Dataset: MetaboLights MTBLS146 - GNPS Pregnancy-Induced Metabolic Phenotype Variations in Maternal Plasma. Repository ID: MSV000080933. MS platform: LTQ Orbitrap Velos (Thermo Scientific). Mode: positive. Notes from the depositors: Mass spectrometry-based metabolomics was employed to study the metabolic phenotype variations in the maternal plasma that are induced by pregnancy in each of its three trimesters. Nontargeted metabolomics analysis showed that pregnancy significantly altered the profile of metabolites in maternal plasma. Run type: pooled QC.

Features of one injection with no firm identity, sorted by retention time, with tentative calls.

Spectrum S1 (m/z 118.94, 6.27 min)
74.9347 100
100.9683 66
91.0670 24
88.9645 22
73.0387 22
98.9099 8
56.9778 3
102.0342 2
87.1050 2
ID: Likely inorganic or metal-containing ion. A better scan would help confirm this.

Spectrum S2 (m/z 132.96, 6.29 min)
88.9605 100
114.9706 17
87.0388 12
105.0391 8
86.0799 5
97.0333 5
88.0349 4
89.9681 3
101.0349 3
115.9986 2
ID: Likely inorganic or metal-containing ion.

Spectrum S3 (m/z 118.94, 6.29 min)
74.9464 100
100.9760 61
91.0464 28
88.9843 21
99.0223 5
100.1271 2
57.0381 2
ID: Likely inorganic or metal-containing ion. A better scan would help confirm this.

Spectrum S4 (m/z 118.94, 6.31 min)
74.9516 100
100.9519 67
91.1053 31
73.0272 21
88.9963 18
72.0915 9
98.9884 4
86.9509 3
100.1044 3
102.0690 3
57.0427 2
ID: Likely inorganic or metal-containing ion. A better scan would help confirm this.

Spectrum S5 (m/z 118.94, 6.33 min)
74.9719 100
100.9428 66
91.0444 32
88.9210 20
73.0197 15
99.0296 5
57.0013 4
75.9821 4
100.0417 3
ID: Likely inorganic or metal-containing ion. A better scan would help confirm this.

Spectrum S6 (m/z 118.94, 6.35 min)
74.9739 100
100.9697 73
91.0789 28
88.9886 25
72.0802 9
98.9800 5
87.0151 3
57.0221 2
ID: Likely inorganic or metal-containing ion.

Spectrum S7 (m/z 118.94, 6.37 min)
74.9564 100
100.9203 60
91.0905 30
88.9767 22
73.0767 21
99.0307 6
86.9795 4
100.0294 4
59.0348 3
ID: Likely inorganic or metal-containing ion. A better scan would help confirm this.

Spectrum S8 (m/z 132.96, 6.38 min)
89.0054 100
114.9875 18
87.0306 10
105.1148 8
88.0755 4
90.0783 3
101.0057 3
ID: Likely inorganic or metal-containing ion. A better scan would help confirm this.

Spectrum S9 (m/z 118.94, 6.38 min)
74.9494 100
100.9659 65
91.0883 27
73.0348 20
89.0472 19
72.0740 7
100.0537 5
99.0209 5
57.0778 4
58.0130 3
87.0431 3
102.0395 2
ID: Likely inorganic or metal-containing ion. A better scan would help confirm this.

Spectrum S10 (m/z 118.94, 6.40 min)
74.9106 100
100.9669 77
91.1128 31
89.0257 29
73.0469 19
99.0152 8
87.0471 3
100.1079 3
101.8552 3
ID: Likely inorganic or metal-containing ion. A better scan would help confirm this.

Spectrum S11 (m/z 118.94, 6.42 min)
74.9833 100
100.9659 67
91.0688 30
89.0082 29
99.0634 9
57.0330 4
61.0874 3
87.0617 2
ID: Likely inorganic or metal-containing ion. A better scan would help confirm this.

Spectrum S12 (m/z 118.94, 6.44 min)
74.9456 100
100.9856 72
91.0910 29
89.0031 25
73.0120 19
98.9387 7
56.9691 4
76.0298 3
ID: Likely inorganic or metal-containing ion. A better scan would help confirm this.

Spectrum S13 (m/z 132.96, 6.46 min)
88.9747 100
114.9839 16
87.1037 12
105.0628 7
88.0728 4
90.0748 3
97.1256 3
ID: Likely inorganic or metal-containing ion.

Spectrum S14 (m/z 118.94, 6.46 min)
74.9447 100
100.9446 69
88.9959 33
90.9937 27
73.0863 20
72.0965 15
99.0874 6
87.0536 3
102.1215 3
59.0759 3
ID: Likely inorganic or metal-containing ion. A better scan would help confirm this.

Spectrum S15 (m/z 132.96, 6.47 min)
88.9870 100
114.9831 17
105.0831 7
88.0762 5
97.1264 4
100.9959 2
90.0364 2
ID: Likely inorganic or metal-containing ion.

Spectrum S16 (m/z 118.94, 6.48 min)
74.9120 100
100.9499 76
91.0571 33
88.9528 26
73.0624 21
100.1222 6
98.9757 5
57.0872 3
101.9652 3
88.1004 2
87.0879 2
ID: Likely inorganic or metal-containing ion. A better scan would help confirm this.

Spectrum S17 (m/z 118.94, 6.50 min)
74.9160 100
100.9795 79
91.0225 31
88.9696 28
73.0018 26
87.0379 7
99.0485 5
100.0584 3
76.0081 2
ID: Likely inorganic or metal-containing ion. A better scan would help confirm this.

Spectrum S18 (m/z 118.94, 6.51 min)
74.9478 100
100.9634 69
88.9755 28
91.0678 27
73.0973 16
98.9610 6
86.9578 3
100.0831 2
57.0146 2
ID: Likely inorganic or metal-containing ion.

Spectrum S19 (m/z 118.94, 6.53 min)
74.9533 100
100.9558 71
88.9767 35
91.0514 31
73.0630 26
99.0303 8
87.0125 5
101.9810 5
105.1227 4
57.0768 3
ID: Likely inorganic or metal-containing ion. A better scan would help confirm this.

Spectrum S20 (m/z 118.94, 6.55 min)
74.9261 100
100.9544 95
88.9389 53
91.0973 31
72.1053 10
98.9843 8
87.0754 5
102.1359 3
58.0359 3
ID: Likely inorganic or metal-containing ion.

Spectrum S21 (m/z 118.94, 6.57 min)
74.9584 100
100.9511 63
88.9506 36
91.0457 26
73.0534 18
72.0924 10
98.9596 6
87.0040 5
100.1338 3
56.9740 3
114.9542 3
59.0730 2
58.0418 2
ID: Likely inorganic or metal-containing ion. A better scan would help confirm this.

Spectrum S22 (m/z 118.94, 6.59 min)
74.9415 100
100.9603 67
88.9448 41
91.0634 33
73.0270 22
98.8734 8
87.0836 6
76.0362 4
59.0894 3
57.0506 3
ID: Likely inorganic or metal-containing ion. A better scan would help confirm this.

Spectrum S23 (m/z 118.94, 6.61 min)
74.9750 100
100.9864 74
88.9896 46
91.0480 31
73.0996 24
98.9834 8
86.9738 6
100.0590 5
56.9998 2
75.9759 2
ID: Likely inorganic or metal-containing ion. A better scan would help confirm this.

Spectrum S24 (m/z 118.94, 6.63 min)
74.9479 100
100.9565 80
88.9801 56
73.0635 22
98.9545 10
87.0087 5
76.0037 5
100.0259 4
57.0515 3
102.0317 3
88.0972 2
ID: Likely inorganic or metal-containing ion. A better scan would help confirm this.

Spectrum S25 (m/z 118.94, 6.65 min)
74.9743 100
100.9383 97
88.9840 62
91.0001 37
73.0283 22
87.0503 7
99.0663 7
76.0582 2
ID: Likely inorganic or metal-containing ion.
